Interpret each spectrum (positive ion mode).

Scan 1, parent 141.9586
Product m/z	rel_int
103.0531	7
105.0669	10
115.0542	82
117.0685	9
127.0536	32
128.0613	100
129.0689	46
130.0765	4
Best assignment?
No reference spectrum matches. No formula scored well. RT 590 s. Energy setting: 15.

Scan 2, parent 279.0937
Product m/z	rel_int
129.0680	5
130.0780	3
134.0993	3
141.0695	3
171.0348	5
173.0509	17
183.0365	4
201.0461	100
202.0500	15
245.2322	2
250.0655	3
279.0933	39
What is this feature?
Tentatively Triphenylphosphine oxide, O=P(c1ccccc1)(c1ccccc1)c1ccccc1 (C18H15OP, [M+H]+). Confidence 0.70. RT 603 s. Energy setting: 15.
Ranked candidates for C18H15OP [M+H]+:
Triphenylphosphine oxide, O=P(c1ccccc1)(c1ccccc1)c1ccccc1: 0.70
none of these: 0.30
Peak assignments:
m/z 279.0933 C18H16OP+ (precursor)
m/z 201.0461 C12H10OP+ (C6H6 lost)

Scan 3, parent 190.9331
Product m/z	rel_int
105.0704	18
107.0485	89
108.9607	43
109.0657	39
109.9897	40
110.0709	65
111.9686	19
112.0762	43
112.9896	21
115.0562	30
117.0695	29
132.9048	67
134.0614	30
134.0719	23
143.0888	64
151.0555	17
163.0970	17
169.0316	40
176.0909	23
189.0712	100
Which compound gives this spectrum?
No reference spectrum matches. No formula scored well. RT 662 s. Energy setting: 15.

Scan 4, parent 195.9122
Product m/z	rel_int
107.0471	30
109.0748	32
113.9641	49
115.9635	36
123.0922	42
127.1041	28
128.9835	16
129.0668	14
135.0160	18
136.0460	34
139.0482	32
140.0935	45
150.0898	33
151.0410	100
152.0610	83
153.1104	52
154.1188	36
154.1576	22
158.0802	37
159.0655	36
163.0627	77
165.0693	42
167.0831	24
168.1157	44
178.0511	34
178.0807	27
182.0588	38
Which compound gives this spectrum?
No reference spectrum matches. No formula scored well. RT 722 s. Energy setting: 15.

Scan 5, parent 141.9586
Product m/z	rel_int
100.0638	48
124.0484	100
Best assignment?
Reads as inorganic or metal-containing ion. A better scan would help confirm this. Confidence 0.62. RT 760 s. Energy setting: 15.

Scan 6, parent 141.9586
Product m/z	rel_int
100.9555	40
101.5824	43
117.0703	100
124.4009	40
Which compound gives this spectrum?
Reads as inorganic or metal-containing ion. A better scan would help confirm this. Confidence 0.68. RT 778 s. Energy setting: 15.

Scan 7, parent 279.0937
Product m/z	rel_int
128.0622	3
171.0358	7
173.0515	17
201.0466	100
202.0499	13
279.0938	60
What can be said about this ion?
[M+H]+ of C18H15OP, probably Triphenylphosphine oxide, O=P(c1ccccc1)(c1ccccc1)c1ccccc1. Confidence 0.72. RT 814 s. Energy setting: 15.
Ranked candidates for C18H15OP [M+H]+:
Triphenylphosphine oxide, O=P(c1ccccc1)(c1ccccc1)c1ccccc1: 0.72
none of these: 0.28
Peak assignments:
m/z 279.0938 C18H16OP+ (precursor)
m/z 201.0466 C12H10OP+ (piece *P(=O)(c1ccccc1)c1ccccc1)

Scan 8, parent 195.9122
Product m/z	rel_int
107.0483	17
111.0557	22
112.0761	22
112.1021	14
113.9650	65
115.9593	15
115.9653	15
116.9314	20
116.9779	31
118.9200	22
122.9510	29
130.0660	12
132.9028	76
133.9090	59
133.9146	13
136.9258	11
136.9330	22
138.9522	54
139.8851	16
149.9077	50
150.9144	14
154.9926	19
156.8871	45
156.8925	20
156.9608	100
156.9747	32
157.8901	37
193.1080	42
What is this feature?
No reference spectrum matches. No formula scored well. Precursor loses CH2O2 to 149.9077. RT 896 s. Energy setting: 15.

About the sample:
Acquired on: Waters SYNAPT G2-S
